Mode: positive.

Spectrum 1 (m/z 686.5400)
• 89.060/999 C4H9O2+
• 133.086/549 C6H13O3+
• 71.086/259 C5H11+
• 57.070/223 C4H9+
• 177.112/210 C8H17O4+
• 85.101/183 C6H13+
• 87.044/97 C4H7O2+
• 117.091/79 C6H13O2+
• 73.065/74 C4H9O+
• 130.086/72
• 97.101/63 C7H13+
• 669.514/57 C35H73O11+ loss of NH3
• 299.294/54 C19H39O2+
• 83.085/47 C6H11+
• 311.294/43 C20H39O2+
• 221.138/43 C10H21O5+
Tentatively CCCCCCCCCCCCCCCOCCOCCOCCOCCOCCOCCOCCOCCOCCOCCO or a related isomer (C35H72O11, [M+NH4]+). Likely class: Organooxygen compounds. Retention 8.3 min.
Ranked candidates for C35H72O11 [M+NH4]+: 0.40 CCCCCCCCCCCCCCCOCCOCCOCCOCCOCCOCCOCCOCCOCCOCCO; 0.60 other

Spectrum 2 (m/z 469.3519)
• 83.085/999 C6H11+
• 175.093/631
• 111.080/458 C7H11O+
• 57.070/350 C4H9+
• 71.086/348 C5H11+
• 95.085/347 C7H11+
• 81.070/249 C6H9+
• 69.070/245 C5H9+
• 85.101/222 C6H13+
• 55.055/202 C4H7+
• 109.101/195 C8H13+
• 97.101/181 C7H13+
• 213.107/166
• 157.086/158 C8H13O3+
• 67.054/137 C5H7+
• 123.117/102 C9H15+
• 125.096/96 C8H13O+
• 129.091/96 C7H13O2+
• 189.108/74
• 139.075/66 C8H11O2+
• 89.060/62
• 239.231/50
• 93.070/44 C7H9+
Tentative composition C27H49O6+. Likely class: Glycerolipids. Retention 8.4 min.

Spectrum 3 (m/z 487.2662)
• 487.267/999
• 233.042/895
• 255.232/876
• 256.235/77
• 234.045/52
Formula candidates: C26H40NaO7+ (score 0.60, explains 87%). The first would be C26H40O7 as [M+Na]+. If C26H40NaO7+: main product ions: 255.232 C16H31O2+, 233.042 C10H10NaO5+. Retention 8.3 min.

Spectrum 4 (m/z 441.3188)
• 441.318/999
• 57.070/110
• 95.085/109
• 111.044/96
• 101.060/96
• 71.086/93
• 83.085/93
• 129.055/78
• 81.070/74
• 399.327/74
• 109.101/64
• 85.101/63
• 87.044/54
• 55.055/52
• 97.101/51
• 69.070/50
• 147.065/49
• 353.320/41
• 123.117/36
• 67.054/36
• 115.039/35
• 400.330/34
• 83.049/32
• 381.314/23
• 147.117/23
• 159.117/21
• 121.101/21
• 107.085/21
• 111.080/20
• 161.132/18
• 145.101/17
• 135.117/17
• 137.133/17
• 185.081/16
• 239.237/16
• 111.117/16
Small ions: 161.132 C12H17+, 159.117 C12H15+, 147.117 C11H15+, 147.065 C6H11O4+, 145.101 C11H13+, 137.133 C10H17+, 135.117 C10H15+, 129.055 C6H9O3+, 123.117 C9H15+, 121.101 C9H13+, 115.039 C5H7O3+, 111.117 C8H15+, 111.080 C7H11O+, 111.044 C6H7O2+, 109.101 C8H13+, 107.085 C8H11+, 101.060 C5H9O2+, 97.101 C7H13+, 95.085 C7H11+, 87.044 C4H7O2+, 85.101 C6H13+, 83.085 C6H11+, 83.049 C5H7O+, 81.070 C6H9+, 71.086 C5H11+, 69.070 C5H9+, 67.054 C5H7+, 57.070 C4H9+, 55.055 C4H7+. Retention 8.4 min.

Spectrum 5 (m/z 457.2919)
• 457.291/999 C26H42NaO5+ (precursor)
• 95.085/67 C7H11+
• 109.101/47 C8H13+
• 57.070/46 C4H9+
• 81.070/44 C6H9+
• 71.086/42 C5H11+
• 83.086/41 C6H11+
• 69.070/39 C5H9+
• 315.156/38 C17H24NaO4+
• 101.060/37 C5H9O2+
• 111.044/32 C6H7O2+
• 97.101/28 C7H13+
• 310.311/28
• 143.070/27 C7H11O3+
• 137.132/27 C10H17+
• 129.055/26 C6H9O3+
• 89.060/22
• 123.117/21 C9H15+
• 107.085/21 C8H11+
• 67.054/20 C5H7+
• 85.101/20 C6H13+
• 55.054/19 C4H7+
• 96.089/18
• 331.151/16 C17H24NaO5+
• 287.125/16 C15H20NaO4+
• 201.163/14 C15H21+
• 144.074/13
• 97.065/13 C6H9O+
• 121.101/13 C9H13+
• 147.065/12 C6H11O4+
• 135.117/12 C10H15+
• 171.005/12
• 130.058/12
• 83.049/12 C5H7O+
• 183.136/12 C9H20NaO2+
• 130.049/12
Tentative composition C26H42NaO5+. Another ion of the same compound would help confirm this. Retention 8.3 min.

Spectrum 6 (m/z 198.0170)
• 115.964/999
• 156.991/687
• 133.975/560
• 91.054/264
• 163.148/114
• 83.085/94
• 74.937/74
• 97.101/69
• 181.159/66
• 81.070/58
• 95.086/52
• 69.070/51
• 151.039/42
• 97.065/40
Unknown. Retention 8.4 min.

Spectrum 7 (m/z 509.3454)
• 509.344/999 C27H50NaO7+ (precursor)
• 283.263/182 C18H35O2+
• 197.078/175 C8H14NaO4+
• 89.060/85
• 313.273/72 C19H37O3+
• 57.070/57 C4H9+
• 71.086/56 C5H11+
• 133.086/48
• 85.101/42 C6H13+
• 428.343/39
• 284.267/33
• 109.101/27 C8H13+
• 95.086/26 C7H11+
• 81.070/25 C6H9+
• 83.085/24 C6H11+
• 283.175/19 C12H27O7+
• 97.101/18 C7H13+
• 69.070/18 C5H9+
• 103.039/17 C4H7O3+
• 67.054/16 C5H7+
• 429.345/16
• 177.112/15
• 123.117/15 C9H15+
• 427.338/13 C23H48NaO5+ loss of C4H2O2
• 198.082/13
• 59.049/13 C3H7O+
• 253.103/12 C11H18NaO5+
• 125.096/12 C8H13O+
• 107.085/12 C8H11+
• 121.101/12 C9H13+
• 55.054/11 C4H7+
• 133.101/11 C10H13+
• 149.023/11 C8H5O3+
• 99.044/10 C5H7O2+
• 87.044/10 C4H7O2+
• 493.407/9
Likely formula C27H50O7 ([M+Na]+, ion C27H50NaO7+). Retention 8.4 min.

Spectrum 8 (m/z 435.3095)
• 149.023/999 C8H5O3+
• 69.070/195 C5H9+
• 83.085/119 C6H11+
• 57.070/113 C4H9+
• 97.101/103 C7H13+
• 71.086/100 C5H11+
• 435.311/82 C26H43O5+ (precursor)
• 85.101/61 C6H13+
• 150.027/59
• 89.060/50
Likely formula C26H42O5 ([M+H]+, ion C26H43O5+). This scan alone may not settle the call. Retention 8.3 min.

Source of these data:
Source given for the study: built environment
Mass spectrometer: Q Exactive
Preparation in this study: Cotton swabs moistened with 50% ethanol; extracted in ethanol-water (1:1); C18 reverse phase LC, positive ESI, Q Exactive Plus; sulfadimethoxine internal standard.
Surface location: stair_handrail
Method: C18 positive ESI Q Exactive Plus
Material: wood surface swab
Setting: research building
Extract: 50% ethanol
Study: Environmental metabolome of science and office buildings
Keywords: built environment
